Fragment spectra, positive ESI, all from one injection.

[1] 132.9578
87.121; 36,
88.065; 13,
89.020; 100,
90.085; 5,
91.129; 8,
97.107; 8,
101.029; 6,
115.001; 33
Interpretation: Reads as inorganic or metal-containing ion. This scan alone may not settle the call. Confidence 0.51. Elutes at 345 s.

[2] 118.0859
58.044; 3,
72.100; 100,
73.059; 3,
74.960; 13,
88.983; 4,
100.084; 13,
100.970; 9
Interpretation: Ion formula probably C5H12NO2+. Much of the strong signal is not assigned to this ion. Elutes at 345 s.

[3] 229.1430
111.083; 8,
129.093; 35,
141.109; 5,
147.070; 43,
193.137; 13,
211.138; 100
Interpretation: Ion formula probably C12H21O4+. This scan alone may not settle the call. Much of the strong signal is not assigned to this ion. Elutes at 345 s.

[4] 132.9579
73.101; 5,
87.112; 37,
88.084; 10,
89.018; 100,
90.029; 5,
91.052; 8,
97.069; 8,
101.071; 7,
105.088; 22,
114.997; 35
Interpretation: Reads as inorganic or metal-containing ion. This scan alone may not settle the call. Confidence 0.73. Elutes at 346 s.

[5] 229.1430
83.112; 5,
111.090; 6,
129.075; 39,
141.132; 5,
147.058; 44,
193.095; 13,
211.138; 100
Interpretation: Ion formula probably C12H21O4+. This scan alone may not settle the call. Much of the strong signal is not assigned to this ion. Elutes at 347 s.

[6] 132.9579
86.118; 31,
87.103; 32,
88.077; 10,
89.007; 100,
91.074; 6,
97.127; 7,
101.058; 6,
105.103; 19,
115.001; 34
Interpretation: Reads as inorganic or metal-containing ion. This scan alone may not settle the call. Confidence 0.68. Elutes at 347 s.

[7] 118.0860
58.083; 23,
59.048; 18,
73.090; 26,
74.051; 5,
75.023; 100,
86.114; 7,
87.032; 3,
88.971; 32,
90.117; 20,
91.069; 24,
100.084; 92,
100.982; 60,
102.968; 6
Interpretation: Ion formula probably C5H12NO2+. This scan alone may not settle the call. Much of the strong signal is not assigned to this ion. Elutes at 347 s.

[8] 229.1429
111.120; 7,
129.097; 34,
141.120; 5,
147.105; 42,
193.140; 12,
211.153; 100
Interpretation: Ion formula probably C12H21O4+. This scan alone may not settle the call. Much of the strong signal is not assigned to this ion. Elutes at 348 s.

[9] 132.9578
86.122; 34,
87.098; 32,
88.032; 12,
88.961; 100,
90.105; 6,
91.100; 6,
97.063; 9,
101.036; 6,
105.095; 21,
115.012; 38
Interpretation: Reads as inorganic or metal-containing ion. This scan alone may not settle the call. Confidence 0.56. Elutes at 348 s.

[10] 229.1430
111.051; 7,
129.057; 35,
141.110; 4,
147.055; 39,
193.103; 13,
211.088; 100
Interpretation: Ion formula C12H21O4+; adduct and structure open. This scan alone may not settle the call. Much of the strong signal is not assigned to this ion. Elutes at 349 s.

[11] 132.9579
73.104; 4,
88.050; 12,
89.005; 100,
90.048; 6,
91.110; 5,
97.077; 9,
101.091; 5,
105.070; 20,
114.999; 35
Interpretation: Reads as inorganic or metal-containing ion. This scan alone may not settle the call. Confidence 0.67. Elutes at 349 s.

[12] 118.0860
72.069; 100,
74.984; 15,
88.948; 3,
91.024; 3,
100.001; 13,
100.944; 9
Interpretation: Ion formula C5H12NO2+; adduct and structure open. Much of the strong signal is not assigned to this ion. Elutes at 349 s.

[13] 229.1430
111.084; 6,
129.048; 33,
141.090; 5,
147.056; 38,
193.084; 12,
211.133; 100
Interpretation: Ion formula probably C12H21O4+. This scan alone may not settle the call. Confidence 0.81. Elutes at 350 s.
Fragment ions: m/z 141.090 C8H13O2+ loss of C4H8O2; m/z 211.133 C12H19O3+ loss of H2O

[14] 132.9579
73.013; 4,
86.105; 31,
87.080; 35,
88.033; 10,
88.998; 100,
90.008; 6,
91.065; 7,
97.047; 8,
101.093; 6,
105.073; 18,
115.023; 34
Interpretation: Reads as inorganic or metal-containing ion. This scan alone may not settle the call. Confidence 0.76. Elutes at 350 s.

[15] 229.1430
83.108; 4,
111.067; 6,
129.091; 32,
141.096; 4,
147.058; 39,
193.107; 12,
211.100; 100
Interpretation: Ion formula C12H21O4+; adduct and structure open. This scan alone may not settle the call. Much of the strong signal is not assigned to this ion. Elutes at 351 s.

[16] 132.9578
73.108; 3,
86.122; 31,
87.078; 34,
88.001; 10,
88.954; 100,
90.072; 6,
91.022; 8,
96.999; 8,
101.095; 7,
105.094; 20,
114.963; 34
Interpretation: Reads as inorganic or metal-containing ion. This scan alone may not settle the call. Confidence 0.69. Elutes at 352 s.

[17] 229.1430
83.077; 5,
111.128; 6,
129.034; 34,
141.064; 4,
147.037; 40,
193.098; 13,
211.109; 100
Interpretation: Ion formula probably C12H21O4+. This scan alone may not settle the call. Much of the strong signal is not assigned to this ion. Elutes at 352 s.

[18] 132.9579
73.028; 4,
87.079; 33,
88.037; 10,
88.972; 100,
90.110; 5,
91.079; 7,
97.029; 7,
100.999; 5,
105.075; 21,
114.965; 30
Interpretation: Reads as inorganic or metal-containing ion. This scan alone may not settle the call. Confidence 0.74. Elutes at 353 s.

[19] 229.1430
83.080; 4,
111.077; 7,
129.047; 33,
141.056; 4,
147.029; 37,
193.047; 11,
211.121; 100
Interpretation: Ion formula probably C12H21O4+. This scan alone may not settle the call. Much of the strong signal is not assigned to this ion. Elutes at 353 s.

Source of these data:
Organism: Homo sapiens
MS platform: LTQ Orbitrap Velos (Thermo Scientific)
Run details: material: maternal plasma
Data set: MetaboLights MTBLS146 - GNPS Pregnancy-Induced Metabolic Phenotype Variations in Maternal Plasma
